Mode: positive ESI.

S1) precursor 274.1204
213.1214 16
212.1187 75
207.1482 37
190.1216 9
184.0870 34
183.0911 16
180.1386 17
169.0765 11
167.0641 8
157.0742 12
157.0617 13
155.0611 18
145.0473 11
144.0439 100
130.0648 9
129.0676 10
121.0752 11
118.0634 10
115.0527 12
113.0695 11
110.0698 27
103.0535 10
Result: Ion formula probably C14H16N3O3+. This scan alone may not settle the call. Confidence 0.65. Retention 122 s.
Peak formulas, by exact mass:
m/z 103.0535 C8H7+
m/z 110.0698 C5H8N3+
m/z 113.0695 C5H9N2O+
m/z 115.0527 C9H7+
m/z 118.0634 C8H8N+
m/z 121.0752 C7H9N2+
m/z 129.0676 C10H9+
m/z 130.0648 C9H8N+
m/z 144.0439 C9H6NO+
m/z 155.0611 C10H7N2+
m/z 157.0742 C10H9N2+
m/z 169.0765 C11H9N2+
m/z 183.0911 C12H11N2+ (loss of C2H5NO3)
m/z 184.0870 C11H10N3+ (loss of C3H6O3)
m/z 190.1216 C12H16NO+ (loss of C2N2O2)
m/z 212.1187 C13H14N3+ (loss of CH2O3)

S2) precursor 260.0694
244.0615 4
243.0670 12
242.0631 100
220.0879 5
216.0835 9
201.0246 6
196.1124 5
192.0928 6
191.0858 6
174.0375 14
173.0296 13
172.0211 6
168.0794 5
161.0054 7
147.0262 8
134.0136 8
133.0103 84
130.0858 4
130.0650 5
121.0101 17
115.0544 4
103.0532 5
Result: Formula candidates: C14H14NO2S+, score 0.29. Retention 134 s.

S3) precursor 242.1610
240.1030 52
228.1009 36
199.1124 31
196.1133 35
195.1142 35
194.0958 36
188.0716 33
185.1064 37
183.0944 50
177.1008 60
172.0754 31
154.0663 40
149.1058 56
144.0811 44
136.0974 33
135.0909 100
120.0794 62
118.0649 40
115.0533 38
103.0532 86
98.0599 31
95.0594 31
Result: No annotation. Retention 122 s.

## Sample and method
Organism: Photorhabdus or Xenorhabdus
MS platform: impact
Preparation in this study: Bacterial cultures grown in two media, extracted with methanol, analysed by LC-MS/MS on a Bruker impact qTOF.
Run details: material: bacterial culture extract; method: Bruker impact qTOF LC-MS/MS; extract: methanol
Title: PhotoXeno Thai screen
Accession: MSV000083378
